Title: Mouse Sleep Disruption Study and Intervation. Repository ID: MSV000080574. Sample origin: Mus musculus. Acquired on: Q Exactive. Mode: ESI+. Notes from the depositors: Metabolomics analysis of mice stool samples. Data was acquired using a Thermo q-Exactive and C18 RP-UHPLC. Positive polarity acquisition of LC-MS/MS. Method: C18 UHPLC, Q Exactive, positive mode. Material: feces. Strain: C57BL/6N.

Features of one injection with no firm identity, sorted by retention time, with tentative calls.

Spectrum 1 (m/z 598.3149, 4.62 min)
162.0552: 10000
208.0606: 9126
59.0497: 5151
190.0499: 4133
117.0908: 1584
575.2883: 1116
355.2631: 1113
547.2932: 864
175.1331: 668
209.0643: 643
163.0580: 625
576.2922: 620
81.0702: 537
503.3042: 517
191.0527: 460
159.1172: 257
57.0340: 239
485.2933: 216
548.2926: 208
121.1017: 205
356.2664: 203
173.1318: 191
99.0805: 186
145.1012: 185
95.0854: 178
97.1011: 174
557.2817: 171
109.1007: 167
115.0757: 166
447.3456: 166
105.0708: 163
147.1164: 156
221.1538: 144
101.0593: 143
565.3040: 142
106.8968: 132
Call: By mass alone: 81.0702 C6H9+, 59.0497 C3H7O+.

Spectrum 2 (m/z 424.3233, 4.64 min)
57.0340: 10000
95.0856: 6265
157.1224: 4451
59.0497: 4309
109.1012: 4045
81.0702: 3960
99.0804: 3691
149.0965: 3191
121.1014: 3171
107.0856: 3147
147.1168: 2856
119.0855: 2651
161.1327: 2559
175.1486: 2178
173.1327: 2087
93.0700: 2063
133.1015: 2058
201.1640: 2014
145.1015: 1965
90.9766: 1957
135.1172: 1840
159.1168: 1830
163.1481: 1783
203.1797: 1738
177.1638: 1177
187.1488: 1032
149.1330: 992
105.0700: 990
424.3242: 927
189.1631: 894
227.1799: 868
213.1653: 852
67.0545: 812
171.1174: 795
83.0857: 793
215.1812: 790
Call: By mass alone: 173.1327 C13H17+, 171.1174 C13H15+, 163.1481 C12H19+, 161.1327 C12H17+, 159.1168 C12H15+, 149.1330 C11H17+, 149.0965 C10H13O+, 147.1168 C11H15+, 145.1015 C11H13+, 135.1172 C10H15+, 133.1015 C10H13+, 119.0855 C9H11+, 109.1012 C8H13+, 107.0856 C8H11+, 105.0700 C8H9+, 95.0856 C7H11+, 93.0700 C7H9+, 83.0857 C6H11+, 81.0702 C6H9+, 67.0545 C5H7+, 59.0497 C3H7O+, 57.0340 C3H5O+. Formula candidates: C28H42NO2+, score 0.29.

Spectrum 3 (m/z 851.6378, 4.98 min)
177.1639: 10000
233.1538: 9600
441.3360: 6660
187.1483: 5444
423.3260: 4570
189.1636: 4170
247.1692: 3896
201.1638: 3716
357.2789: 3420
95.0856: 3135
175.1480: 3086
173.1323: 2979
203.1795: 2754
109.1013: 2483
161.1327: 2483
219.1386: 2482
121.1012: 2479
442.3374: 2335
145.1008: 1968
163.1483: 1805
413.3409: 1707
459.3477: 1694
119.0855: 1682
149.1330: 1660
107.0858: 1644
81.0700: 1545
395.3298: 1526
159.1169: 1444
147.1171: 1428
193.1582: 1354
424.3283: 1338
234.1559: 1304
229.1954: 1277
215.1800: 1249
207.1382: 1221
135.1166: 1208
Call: By mass alone: 173.1323 C13H17+, 163.1483 C12H19+, 161.1327 C12H17+, 159.1169 C12H15+, 149.1330 C11H17+, 147.1171 C11H15+, 145.1008 C11H13+, 135.1166 C10H15+, 119.0855 C9H11+, 109.1013 C8H13+, 107.0858 C8H11+, 95.0856 C7H11+, 81.0700 C6H9+.

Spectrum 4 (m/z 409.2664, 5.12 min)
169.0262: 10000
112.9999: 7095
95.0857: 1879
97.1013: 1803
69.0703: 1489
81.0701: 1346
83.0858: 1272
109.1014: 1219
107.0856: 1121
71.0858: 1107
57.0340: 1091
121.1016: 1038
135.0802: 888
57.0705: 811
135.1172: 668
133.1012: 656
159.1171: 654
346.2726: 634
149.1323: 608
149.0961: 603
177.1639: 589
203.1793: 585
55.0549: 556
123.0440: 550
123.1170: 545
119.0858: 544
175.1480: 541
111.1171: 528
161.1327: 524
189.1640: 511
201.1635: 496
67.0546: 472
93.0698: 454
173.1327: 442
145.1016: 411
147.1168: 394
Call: By mass alone: 161.1327 C12H17+, 159.1171 C12H15+, 149.1323 C11H17+, 135.1172 C10H15+, 133.1012 C10H13+, 123.1170 C9H15+, 119.0858 C9H11+, 111.1171 C8H15+, 109.1014 C8H13+, 107.0856 C8H11+, 97.1013 C7H13+, 95.0857 C7H11+, 83.0858 C6H11+, 81.0701 C6H9+, 71.0858 C5H11+, 69.0703 C5H9+, 57.0705 C4H9+, 57.0340 C3H5O+, 55.0549 C4H7+.
